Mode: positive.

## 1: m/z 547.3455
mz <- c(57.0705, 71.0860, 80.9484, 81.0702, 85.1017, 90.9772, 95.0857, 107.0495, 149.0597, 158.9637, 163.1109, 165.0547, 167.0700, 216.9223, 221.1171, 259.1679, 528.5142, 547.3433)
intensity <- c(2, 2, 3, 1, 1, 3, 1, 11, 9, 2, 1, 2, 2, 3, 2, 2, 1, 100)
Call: Small ions: 107.0495 C7H7O+, 95.0857 C7H11+, 85.1017 C6H13+, 81.0702 C6H9+, 71.0860 C5H11+, 57.0705 C4H9+. Observed at 71.0 min.

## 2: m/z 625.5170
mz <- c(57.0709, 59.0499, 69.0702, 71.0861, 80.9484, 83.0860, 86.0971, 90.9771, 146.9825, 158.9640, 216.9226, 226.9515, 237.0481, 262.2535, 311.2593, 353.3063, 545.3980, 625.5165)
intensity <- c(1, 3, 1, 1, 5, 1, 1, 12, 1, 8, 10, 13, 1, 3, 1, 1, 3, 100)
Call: Reads as inorganic or metal-containing ion. Observed at 71.0 min.

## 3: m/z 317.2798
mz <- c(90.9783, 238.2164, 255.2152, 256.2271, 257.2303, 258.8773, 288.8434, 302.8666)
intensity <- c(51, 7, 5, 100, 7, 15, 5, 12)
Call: Ion formula probably C17H37N2O3+. Observed at 70.7 min.
Structure candidates for C17H36N2O3 [M+H]+, most likely first: 0.07 C[N+](C)([O-])CCCNC(=O)CCCCCCCCCCCO (in silico); 0.03 CCCCCCCCCC(O)CC(=O)NCCC[N+](C)(C)[O-] (in silico); 0.90 not listed
Assigned peaks: 238.2164: C15H28NO+ loss of C2H9NO2; 256.2271: C15H30NO2+ loss of C2H7NO

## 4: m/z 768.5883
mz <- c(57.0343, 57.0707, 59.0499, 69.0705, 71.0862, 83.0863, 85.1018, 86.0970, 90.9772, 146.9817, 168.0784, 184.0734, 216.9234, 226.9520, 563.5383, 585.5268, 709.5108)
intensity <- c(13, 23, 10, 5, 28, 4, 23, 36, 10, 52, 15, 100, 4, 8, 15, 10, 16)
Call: Ion formula probably C42H84NNaO7P+. Class: Glycerophospholipids. Observed at 70.9 min.
Assigned peaks: 57.0343: C3H5O+; 57.0707: C4H9+; 59.0499: C3H7O+; 69.0705: C5H9+; 71.0862: C5H11+; 83.0863: C6H11+; 85.1018: C6H13+; 86.0970: C5H12N+; 146.9817: C2H5NaO4P+; 563.5383: C35H72NaO3+; 585.5268: C39H69O3+

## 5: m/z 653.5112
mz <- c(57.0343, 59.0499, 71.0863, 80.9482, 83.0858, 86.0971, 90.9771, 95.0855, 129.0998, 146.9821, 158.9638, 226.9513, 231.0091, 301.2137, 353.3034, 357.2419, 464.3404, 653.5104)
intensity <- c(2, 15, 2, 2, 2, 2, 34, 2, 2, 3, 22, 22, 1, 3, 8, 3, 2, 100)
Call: Reads as inorganic or metal-containing ion. Observed at 70.7 min.

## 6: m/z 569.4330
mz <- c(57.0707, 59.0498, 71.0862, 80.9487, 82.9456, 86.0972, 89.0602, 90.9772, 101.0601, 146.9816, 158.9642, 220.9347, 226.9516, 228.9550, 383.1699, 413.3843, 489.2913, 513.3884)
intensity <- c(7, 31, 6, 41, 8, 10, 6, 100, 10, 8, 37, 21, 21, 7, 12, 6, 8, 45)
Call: Small ions: 101.0601 C5H9O2+, 89.0602 C4H9O2+, 86.0972 C5H12N+, 71.0862 C5H11+, 59.0498 C3H7O+. Observed at 71.0 min.

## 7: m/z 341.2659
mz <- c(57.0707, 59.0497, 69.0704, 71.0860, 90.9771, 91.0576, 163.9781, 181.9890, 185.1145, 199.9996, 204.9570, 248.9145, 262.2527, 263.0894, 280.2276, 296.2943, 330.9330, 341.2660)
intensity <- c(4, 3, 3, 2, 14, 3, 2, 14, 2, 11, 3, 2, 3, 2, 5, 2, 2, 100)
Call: Small ions: 71.0860 C5H11+, 69.0704 C5H9+, 59.0497 C3H7O+. Observed at 71.0 min.

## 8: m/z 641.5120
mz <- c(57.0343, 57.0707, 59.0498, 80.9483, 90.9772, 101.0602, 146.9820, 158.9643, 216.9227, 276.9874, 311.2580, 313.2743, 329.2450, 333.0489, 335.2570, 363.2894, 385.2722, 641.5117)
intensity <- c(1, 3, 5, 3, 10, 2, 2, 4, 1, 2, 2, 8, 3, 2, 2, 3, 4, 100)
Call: Small ions: 101.0602 C5H9O2+, 59.0498 C3H7O+. Observed at 71.0 min.

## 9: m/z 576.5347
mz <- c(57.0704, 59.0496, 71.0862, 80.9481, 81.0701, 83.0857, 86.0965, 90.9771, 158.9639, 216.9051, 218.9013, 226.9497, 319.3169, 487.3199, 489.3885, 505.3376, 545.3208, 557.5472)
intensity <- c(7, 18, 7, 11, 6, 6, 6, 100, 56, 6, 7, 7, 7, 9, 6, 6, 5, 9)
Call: Small ions: 86.0965 C5H12N+, 83.0857 C6H11+, 81.0701 C6H9+, 71.0862 C5H11+, 59.0496 C3H7O+, 57.0704 C4H9+. Observed at 70.6 min.

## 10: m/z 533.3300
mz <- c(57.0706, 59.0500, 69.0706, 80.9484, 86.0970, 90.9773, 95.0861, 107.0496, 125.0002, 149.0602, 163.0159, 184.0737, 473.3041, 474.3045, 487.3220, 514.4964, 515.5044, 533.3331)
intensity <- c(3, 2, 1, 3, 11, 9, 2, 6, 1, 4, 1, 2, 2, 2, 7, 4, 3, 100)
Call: Small ions: 107.0496 C7H7O+, 95.0861 C7H11+, 86.0970 C5H12N+, 69.0706 C5H9+, 57.0706 C4H9+. Observed at 70.7 min.

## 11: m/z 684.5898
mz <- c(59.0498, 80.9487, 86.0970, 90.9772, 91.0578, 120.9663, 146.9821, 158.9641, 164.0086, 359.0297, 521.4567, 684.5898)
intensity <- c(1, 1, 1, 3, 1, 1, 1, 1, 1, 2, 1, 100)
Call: Composition C42H79NNaO4+; not identified further. This ion alone may not settle the call. Observed at 70.7 min.

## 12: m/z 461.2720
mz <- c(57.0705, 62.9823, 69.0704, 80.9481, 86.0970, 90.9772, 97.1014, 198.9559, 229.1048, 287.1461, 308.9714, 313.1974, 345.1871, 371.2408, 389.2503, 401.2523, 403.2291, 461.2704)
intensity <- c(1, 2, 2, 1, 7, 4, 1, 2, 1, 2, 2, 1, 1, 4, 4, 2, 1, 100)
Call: Mass differences fit C2H4O2 to 401.2523. Small ions: 97.1014 C7H13+, 86.0970 C5H12N+, 69.0704 C5H9+, 57.0705 C4H9+. Observed at 71.1 min.

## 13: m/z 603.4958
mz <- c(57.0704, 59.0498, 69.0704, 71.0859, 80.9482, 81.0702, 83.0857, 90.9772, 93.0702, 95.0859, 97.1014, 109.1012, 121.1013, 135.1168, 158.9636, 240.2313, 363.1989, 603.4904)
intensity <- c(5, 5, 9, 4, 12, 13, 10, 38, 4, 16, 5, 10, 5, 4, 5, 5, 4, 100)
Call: Small ions: 135.1168 C10H15+, 121.1013 C9H13+, 109.1012 C8H13+, 97.1014 C7H13+, 95.0859 C7H11+, 93.0702 C7H9+, 83.0857 C6H11+, 81.0702 C6H9+, 71.0859 C5H11+, 69.0704 C5H9+, 59.0498 C3H7O+, 57.0704 C4H9+. Observed at 70.7 min.

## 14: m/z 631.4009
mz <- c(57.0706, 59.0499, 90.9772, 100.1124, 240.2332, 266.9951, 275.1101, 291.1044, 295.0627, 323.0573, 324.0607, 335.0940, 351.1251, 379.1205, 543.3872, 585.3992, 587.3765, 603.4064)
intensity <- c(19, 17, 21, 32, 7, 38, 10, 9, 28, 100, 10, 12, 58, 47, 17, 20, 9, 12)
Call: Small ions: 100.1124 C6H14N+, 59.0499 C3H7O+. Observed at 70.6 min.

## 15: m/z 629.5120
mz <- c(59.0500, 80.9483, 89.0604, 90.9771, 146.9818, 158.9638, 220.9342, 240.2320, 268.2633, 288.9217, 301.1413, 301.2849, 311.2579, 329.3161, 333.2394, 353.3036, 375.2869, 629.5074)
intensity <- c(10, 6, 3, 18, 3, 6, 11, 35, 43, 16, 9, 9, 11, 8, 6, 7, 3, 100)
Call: Small ions: 89.0604 C4H9O2+. Observed at 70.9 min.

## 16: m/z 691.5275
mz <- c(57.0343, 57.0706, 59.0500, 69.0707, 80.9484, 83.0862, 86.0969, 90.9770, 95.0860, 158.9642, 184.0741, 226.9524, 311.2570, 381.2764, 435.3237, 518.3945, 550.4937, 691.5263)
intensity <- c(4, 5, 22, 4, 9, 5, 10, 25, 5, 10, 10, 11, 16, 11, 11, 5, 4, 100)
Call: Small ions: 95.0860 C7H11+, 86.0969 C5H12N+, 83.0862 C6H11+, 57.0706 C4H9+. Observed at 70.9 min.

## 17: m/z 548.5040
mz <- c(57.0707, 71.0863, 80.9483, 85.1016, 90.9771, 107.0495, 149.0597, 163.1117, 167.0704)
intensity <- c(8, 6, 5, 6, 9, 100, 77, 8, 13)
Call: Likely Irganox 1076, CCCCCCCCCCCCCCCCCCOC(=O)CCc1cc(C(C)(C)C)c(O)c(C(C)(C)C)c1 or a close isomer (C35H62O3, [M+NH4]+). Class: Fatty Acyls. Observed at 71.1 min.
Structure candidates for C35H62O3 [M+NH4]+, most likely first: 0.83 Irganox 1076, CCCCCCCCCCCCCCCCCCOC(=O)CCc1cc(C(C)(C)C)c(O)c(C(C)(C)C)c1; 0.17 not listed
Assigned peaks: 57.0707: C4H9+; 71.0863: C5H11+; 85.1016: C6H13+; 107.0495: C7H7O+; 149.0597: C9H9O2+; 163.1117: C11H15O+; 167.0704: C9H11O3+

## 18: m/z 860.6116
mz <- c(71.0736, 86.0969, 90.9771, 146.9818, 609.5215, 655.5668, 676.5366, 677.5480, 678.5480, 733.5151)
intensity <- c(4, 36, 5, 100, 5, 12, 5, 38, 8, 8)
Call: Ion formula probably C48H88NNaO8P+. Observed at 70.6 min.
Assigned peaks: 86.0969: C5H12N+; 146.9818: C2H5NaO4P+; 733.5151: C41H75NaO7P+

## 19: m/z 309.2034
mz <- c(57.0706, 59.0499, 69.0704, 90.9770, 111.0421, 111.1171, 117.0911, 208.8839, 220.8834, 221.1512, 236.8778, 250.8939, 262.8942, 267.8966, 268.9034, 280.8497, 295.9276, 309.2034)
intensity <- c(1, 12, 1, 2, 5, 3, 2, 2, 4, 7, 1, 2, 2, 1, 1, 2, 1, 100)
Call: Ion formula probably C16H30NaO4+. This spectrum alone may not be enough to confirm it. Observed at 71.1 min.
Assigned peaks: 57.0706: C4H9+; 59.0499: C3H7O+; 69.0704: C5H9+; 111.0421: C4H8NaO2+; 111.1171: C8H15+; 117.0911: C6H13O2+; 221.1512: C12H22NaO2+ loss of C4H8O2; 309.2034: C16H30NaO4+ (precursor)

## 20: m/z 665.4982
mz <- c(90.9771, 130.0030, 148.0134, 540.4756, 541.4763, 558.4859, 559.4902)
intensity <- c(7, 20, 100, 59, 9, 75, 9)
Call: Ion C36H71N2NaO5P+, likely [M+Na]+ of C36H71N2O5P; structure open. This ion alone may not settle the call. Observed at 70.9 min.
Assigned peaks: 148.0134: C2H8NNaO3P+; 540.4756: C34H63NNaO2+

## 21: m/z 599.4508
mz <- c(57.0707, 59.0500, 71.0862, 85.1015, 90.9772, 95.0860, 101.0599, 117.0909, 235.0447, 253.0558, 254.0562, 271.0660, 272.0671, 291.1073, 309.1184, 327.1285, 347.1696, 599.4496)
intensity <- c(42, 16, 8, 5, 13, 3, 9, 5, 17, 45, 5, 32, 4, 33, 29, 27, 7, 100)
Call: Small ions: 117.0909 C6H13O2+, 101.0599 C5H9O2+, 95.0860 C7H11+, 85.1015 C6H13+, 71.0862 C5H11+. Observed at 70.6 min.

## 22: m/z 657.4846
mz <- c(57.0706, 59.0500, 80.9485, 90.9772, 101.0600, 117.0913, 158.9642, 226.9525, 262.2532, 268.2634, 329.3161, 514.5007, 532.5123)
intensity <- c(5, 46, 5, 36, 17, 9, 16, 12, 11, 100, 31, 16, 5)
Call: Ion formula probably C39H70KO5+. This ion alone may not settle the call. Some main peaks are unassigned, so the spectrum may be mixed. Observed at 70.7 min.

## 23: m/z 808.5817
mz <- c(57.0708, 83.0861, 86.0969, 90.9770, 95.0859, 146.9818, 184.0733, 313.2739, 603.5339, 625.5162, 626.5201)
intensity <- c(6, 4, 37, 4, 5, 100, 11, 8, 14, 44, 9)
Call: Ion C44H84NNaO8P+, likely [M+Na]+ of C44H84NO8P; structure open. Class: Glycerophospholipids. Observed at 70.9 min.
Assigned peaks: 57.0708: C4H9+; 83.0861: C6H11+; 86.0969: C5H12N+; 95.0859: C7H11+; 146.9818: C2H5NaO4P+; 313.2739: C19H37O3+; 603.5339: C37H72NaO4+

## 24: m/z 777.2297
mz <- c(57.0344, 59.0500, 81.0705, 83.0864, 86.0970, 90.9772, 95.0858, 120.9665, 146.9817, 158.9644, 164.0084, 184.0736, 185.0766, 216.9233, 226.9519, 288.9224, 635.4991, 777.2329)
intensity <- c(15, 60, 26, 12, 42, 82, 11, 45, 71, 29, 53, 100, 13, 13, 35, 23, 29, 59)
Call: Small ions: 95.0858 C7H11+, 86.0970 C5H12N+, 81.0705 C6H9+. Observed at 70.9 min.

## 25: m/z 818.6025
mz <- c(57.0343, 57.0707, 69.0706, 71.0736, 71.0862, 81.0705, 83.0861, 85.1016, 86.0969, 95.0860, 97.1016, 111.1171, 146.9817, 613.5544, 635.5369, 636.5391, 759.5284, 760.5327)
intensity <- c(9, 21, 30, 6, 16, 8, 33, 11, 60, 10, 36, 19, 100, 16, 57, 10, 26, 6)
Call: Probably PC O-38:4, C46H86NO7P, as [M+Na]+. Observed at 70.6 min.
Assigned peaks: 57.0343: C3H5O+; 57.0707: C4H9+; 69.0706: C5H9+; 71.0862: C5H11+; 81.0705: C6H9+; 83.0861: C6H11+; 85.1016: C6H13+; 86.0969: C5H12N+; 95.0860: C7H11+; 97.1016: C7H13+; 111.1171: C8H15+; 146.9817: C2H5NaO4P+; 613.5544: C39H74NaO3+

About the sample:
Organism or sample type: Bathymodiolus puteoserpentis
Instrument: Q Exactive
Preparation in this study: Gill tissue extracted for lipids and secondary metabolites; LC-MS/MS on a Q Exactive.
Material: gill tissue
Title: Bathymodiolus comp
Repository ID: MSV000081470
